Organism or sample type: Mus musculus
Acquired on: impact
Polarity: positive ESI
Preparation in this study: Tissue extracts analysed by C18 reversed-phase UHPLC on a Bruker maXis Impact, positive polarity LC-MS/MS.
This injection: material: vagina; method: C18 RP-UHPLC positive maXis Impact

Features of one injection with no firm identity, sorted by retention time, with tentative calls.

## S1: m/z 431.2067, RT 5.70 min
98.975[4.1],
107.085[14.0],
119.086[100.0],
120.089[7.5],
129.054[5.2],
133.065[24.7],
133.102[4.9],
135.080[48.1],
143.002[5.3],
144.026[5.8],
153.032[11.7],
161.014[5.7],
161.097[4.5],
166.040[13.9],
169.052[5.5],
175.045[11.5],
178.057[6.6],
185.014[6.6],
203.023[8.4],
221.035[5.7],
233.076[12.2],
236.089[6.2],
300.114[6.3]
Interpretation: C24H31O7+; most likely C24H30O7 as [M+H]+. No structure assigned.
Annotated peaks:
  107.085: C8H11+
  119.086: C9H11+
  129.054: C6H9O3+
  133.065: C9H9O+
  133.102: C10H13+
  135.080: C9H11O+
  161.097: C11H13O+

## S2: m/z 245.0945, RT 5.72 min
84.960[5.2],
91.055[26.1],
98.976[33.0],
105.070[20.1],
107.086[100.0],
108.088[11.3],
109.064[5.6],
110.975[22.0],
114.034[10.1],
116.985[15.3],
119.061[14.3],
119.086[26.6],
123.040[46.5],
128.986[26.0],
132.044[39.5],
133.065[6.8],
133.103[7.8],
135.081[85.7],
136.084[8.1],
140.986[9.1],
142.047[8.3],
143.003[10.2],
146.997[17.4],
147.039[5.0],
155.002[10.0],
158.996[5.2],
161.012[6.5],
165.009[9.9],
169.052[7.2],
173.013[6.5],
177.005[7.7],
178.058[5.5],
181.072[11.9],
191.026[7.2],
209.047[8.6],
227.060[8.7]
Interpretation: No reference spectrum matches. Formula: undetermined. By mass alone: 133.103 C10H13+, 107.086 C8H11+, 105.070 C8H9+, 91.055 C7H7+. Commonly read as 91.055 (benzyl or tropylium), though other structures fit.

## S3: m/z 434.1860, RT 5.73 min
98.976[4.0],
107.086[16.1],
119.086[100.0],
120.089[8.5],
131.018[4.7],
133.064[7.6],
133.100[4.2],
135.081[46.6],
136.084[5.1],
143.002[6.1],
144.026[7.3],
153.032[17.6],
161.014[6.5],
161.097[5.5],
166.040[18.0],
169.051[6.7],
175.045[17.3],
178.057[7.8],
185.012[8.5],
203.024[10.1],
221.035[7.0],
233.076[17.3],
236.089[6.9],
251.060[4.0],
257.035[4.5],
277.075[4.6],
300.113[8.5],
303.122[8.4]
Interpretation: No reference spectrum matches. Formula: undetermined. By mass alone: 119.086 C9H11+, 107.086 C8H11+.

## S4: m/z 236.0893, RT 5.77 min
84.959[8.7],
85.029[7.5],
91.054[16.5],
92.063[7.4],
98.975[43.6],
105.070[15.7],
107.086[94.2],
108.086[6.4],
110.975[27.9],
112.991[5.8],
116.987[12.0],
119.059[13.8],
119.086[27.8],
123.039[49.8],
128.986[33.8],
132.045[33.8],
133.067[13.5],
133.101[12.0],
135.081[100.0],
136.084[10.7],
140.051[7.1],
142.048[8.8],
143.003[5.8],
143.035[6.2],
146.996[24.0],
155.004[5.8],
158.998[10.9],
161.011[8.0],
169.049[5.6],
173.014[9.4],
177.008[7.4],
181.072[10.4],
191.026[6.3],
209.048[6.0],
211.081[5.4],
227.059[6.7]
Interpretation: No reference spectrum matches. Formula: undetermined. By mass alone: 105.070 C8H9+, 91.054 C7H7+, 85.029 C4H5O2+. Commonly read as 91.054 (benzyl or tropylium), though other structures fit.

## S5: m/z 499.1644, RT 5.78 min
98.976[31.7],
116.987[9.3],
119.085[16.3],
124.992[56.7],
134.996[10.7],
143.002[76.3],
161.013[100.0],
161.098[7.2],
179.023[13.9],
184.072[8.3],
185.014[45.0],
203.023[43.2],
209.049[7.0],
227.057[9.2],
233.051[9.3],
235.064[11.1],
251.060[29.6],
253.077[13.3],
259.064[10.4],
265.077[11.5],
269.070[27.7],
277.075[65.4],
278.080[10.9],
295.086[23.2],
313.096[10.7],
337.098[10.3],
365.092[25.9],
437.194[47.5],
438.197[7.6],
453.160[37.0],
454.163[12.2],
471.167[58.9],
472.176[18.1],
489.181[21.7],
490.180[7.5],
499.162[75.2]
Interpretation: Likely metal adduct ion.

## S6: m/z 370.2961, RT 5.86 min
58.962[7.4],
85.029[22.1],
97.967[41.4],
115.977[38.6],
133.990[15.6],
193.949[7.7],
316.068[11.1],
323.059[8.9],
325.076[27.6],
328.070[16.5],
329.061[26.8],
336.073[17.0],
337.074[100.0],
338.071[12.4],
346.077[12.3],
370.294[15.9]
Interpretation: Composition C21H40NO4+; not identified further. Some main peaks are unassigned, so the spectrum may be mixed.

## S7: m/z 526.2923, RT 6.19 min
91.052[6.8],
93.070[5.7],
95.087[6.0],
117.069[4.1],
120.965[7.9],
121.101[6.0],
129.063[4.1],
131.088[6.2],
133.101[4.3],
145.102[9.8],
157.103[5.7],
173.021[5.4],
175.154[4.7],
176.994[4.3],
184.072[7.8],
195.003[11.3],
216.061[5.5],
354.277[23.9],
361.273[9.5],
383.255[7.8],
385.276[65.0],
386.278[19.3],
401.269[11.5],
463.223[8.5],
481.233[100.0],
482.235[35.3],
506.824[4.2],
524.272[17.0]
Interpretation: Composition C27H45NO7P+; not identified further. Class: Glycerophospholipids. This scan alone may not settle the call.
Annotated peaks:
  93.070: C7H9+
  95.087: C7H11+
  117.069: C9H9+
  121.101: C9H13+
  133.101: C10H13+
  145.102: C11H13+
  173.021: C3H10O6P+
  176.994: C5H6O5P+
  361.273: C23H37O3+
  383.255: C18H40O6P+
  385.276: C25H37O3+
  463.223: C25H36O6P+ (C2H9NO lost)
  481.233: C25H38O7P+ (C2H7N lost)

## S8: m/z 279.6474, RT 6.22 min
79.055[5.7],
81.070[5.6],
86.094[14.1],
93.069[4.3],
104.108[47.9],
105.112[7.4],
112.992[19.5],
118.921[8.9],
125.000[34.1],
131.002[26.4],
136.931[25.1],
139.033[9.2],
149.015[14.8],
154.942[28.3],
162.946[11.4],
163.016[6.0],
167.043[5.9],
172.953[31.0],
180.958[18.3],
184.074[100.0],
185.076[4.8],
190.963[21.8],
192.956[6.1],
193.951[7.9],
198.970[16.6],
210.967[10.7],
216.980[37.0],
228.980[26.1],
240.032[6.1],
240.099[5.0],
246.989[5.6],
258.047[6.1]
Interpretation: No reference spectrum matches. Formula: undetermined. By mass alone: 79.055 C6H7+.

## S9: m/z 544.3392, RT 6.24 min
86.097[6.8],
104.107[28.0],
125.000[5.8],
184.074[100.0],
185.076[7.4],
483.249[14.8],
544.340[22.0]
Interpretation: Probably LPC 20:4, C28H50NO7P, as [M+H]+.
Annotated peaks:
  86.097: C5H12N+
  104.107: C5H14NO+
  125.000: C2H6O4P+
  184.074: C5H15NO4P+
  544.340: C28H51NO7P+ precursor

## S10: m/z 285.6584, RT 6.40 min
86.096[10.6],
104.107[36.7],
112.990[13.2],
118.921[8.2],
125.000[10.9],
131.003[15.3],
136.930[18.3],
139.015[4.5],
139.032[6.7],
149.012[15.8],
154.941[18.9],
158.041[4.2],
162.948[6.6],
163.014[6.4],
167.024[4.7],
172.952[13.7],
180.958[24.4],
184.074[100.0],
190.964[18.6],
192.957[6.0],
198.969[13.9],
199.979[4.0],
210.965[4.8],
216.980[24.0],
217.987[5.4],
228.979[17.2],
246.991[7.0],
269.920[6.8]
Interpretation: Likely inorganic or metal-containing ion. This scan alone may not settle the call.

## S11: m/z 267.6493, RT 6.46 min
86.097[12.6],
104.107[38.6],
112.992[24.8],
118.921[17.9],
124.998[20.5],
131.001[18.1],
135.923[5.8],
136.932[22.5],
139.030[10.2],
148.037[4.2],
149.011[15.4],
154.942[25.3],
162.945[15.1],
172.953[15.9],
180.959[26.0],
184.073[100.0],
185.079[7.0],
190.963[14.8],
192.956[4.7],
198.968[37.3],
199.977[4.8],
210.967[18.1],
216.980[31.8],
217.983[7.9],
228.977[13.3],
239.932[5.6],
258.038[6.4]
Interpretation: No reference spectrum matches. Formula: undetermined.

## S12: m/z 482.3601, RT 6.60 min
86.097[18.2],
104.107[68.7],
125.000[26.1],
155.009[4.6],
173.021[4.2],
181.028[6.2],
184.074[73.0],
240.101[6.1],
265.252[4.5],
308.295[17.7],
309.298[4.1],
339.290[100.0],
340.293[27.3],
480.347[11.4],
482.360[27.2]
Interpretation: Probably LPC O-16:0, C24H52NO6P, as [M+H]+.
Annotated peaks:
  86.097: C5H12N+
  104.107: C5H14NO+
  125.000: C2H6O4P+
  173.021: C3H10O6P+
  184.074: C5H15NO4P+
  265.252: C18H33O+
  339.290: C21H39O3+
  482.360: C24H53NO6P+ precursor

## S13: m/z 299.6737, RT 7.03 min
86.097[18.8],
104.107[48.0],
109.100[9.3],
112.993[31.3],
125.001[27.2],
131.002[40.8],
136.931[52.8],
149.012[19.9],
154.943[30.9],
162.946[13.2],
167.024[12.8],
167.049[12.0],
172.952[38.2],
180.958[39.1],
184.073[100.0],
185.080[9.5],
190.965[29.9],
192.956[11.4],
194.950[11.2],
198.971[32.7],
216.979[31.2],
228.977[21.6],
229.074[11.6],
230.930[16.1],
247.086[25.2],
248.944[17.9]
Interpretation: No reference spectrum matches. Formula: undetermined. By mass alone: 86.097 C5H12N+.

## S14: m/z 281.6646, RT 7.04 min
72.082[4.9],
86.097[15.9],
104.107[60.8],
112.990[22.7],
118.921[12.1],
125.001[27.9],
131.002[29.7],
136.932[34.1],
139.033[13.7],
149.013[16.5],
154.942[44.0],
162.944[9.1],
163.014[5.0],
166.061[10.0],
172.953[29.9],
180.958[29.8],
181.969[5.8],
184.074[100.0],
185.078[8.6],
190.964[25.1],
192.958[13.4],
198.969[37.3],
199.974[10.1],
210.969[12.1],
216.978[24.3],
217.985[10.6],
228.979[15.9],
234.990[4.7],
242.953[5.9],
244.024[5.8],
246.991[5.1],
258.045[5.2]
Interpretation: Likely inorganic or metal-containing ion. This scan alone may not settle the call.

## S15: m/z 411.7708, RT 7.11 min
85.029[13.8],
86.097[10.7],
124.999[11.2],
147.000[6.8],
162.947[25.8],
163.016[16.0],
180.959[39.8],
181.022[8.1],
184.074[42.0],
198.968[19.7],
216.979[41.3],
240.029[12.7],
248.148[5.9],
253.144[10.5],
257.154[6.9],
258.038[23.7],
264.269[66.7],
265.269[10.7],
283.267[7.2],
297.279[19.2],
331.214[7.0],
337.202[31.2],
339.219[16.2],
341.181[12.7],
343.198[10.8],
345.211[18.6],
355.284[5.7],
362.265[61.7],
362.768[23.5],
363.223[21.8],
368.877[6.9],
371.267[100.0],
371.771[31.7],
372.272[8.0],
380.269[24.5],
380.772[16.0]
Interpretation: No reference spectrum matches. Formula: undetermined. By mass alone: 86.097 C5H12N+, 85.029 C4H5O2+.

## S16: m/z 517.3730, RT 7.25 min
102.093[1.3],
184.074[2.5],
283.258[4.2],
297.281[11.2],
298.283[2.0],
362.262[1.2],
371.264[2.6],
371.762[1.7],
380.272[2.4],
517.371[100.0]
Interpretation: Tentative composition C26H54NaO8+. Another ion of the same compound would help confirm this.
